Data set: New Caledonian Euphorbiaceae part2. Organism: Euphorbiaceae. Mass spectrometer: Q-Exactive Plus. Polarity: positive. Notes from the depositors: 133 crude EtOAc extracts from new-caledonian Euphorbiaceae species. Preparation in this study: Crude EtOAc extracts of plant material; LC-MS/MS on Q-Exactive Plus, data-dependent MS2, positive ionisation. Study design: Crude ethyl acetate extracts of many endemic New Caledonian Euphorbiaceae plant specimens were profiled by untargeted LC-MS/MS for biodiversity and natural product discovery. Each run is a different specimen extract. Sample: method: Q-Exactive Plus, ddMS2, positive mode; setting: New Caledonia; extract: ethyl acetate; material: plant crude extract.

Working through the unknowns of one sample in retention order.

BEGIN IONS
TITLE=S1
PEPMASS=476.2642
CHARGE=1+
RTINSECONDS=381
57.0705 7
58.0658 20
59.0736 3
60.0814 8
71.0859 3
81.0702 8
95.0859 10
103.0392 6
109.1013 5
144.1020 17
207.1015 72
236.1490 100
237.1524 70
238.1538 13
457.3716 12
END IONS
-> Small ions: 144.1020 C7H14NO2+, 109.1013 C8H13+, 103.0392 C4H7O3+, 95.0859 C7H11+, 81.0702 C6H9+, 60.0814 C3H10N+, 57.0705 C4H9+. No formula scored well. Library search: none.

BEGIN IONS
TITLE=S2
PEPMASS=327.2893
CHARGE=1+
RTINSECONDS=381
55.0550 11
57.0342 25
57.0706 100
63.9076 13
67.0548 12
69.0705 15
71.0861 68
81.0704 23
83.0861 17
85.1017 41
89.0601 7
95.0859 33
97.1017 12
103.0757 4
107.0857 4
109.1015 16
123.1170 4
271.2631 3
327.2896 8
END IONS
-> Small ions: 109.1015 C8H13+, 97.1017 C7H13+, 95.0859 C7H11+, 89.0601 C4H9O2+, 85.1017 C6H13+, 83.0861 C6H11+, 81.0704 C6H9+, 71.0861 C5H11+, 69.0705 C5H9+, 67.0548 C5H7+. No formula scored well. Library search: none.

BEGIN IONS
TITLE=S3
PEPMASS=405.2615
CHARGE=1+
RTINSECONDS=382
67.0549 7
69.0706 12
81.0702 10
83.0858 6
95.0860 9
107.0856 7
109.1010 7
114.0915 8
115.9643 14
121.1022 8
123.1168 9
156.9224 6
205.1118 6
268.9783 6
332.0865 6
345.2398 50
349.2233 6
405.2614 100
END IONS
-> Small ions: 123.1168 C9H15+, 114.0915 C6H12NO+, 109.1010 C8H13+, 107.0856 C8H11+, 95.0860 C7H11+, 83.0858 C6H11+, 81.0702 C6H9+, 67.0549 C5H7+. No formula scored well. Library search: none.

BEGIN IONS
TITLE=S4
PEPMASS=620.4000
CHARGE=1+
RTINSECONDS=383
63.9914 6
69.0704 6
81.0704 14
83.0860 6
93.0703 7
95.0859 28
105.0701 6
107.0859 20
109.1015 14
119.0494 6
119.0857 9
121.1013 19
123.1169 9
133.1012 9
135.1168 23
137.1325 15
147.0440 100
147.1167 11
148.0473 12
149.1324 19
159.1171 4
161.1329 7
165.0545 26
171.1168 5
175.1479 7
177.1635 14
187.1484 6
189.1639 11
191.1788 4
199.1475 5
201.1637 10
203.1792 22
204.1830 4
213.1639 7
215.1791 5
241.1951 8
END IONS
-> Small ions: 161.1329 C12H17+, 149.1324 C11H17+, 147.1167 C11H15+, 137.1325 C10H17+, 135.1168 C10H15+, 133.1012 C10H13+, 123.1169 C9H15+, 119.0857 C9H11+, 109.1015 C8H13+, 107.0859 C8H11+, 105.0701 C8H9+, 95.0859 C7H11+, 93.0703 C7H9+, 83.0860 C6H11+, 81.0704 C6H9+, 69.0704 C5H9+. No formula scored well. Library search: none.

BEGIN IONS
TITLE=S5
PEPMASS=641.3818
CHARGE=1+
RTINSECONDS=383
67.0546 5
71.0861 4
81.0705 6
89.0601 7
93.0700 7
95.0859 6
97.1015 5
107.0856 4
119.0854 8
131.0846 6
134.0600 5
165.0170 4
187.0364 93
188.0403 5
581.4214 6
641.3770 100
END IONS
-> Small ions: 134.0600 C8H8NO+, 119.0854 C9H11+, 97.1015 C7H13+, 95.0859 C7H11+, 93.0700 C7H9+, 89.0601 C4H9O2+, 81.0705 C6H9+, 67.0546 C5H7+. No formula scored well. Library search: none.

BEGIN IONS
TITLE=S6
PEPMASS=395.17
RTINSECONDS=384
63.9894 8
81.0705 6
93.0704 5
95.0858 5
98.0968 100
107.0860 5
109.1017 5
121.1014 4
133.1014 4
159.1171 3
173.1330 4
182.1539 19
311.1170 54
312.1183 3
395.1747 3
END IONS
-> Small ions: 109.1017 C8H13+, 107.0860 C8H11+, 98.0968 C6H12N+, 81.0705 C6H9+. No formula scored well. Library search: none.

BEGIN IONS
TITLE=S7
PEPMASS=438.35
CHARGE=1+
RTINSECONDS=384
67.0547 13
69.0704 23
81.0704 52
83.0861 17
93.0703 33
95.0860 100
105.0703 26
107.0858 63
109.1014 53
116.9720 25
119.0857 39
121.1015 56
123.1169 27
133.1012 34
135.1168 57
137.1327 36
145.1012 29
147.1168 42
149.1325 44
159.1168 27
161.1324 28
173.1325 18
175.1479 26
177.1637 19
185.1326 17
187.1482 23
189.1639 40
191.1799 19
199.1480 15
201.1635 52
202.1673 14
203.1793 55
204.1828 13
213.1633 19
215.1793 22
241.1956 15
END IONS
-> Small ions: 173.1325 C13H17+, 161.1324 C12H17+, 159.1168 C12H15+, 149.1325 C11H17+, 147.1168 C11H15+, 145.1012 C11H13+, 137.1327 C10H17+, 135.1168 C10H15+, 133.1012 C10H13+, 123.1169 C9H15+, 119.0857 C9H11+, 109.1014 C8H13+, 107.0858 C8H11+, 105.0703 C8H9+, 95.0860 C7H11+, 93.0703 C7H9+, 83.0861 C6H11+, 81.0704 C6H9+, 69.0704 C5H9+, 67.0547 C5H7+. No formula scored well. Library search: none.

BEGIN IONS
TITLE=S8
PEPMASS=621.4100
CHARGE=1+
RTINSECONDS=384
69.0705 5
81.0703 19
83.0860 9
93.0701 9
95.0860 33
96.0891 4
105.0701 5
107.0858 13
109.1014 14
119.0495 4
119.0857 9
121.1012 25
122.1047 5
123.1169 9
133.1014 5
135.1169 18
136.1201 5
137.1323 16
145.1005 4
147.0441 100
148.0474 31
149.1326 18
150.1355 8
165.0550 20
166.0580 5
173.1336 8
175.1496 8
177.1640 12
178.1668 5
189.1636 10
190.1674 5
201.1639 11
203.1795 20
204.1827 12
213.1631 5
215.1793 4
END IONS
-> Small ions: 149.1326 C11H17+, 137.1323 C10H17+, 135.1169 C10H15+, 133.1014 C10H13+, 123.1169 C9H15+, 119.0857 C9H11+, 109.1014 C8H13+, 107.0858 C8H11+, 105.0701 C8H9+, 95.0860 C7H11+, 93.0701 C7H9+, 83.0860 C6H11+, 81.0703 C6H9+, 69.0705 C5H9+. No formula scored well. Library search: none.
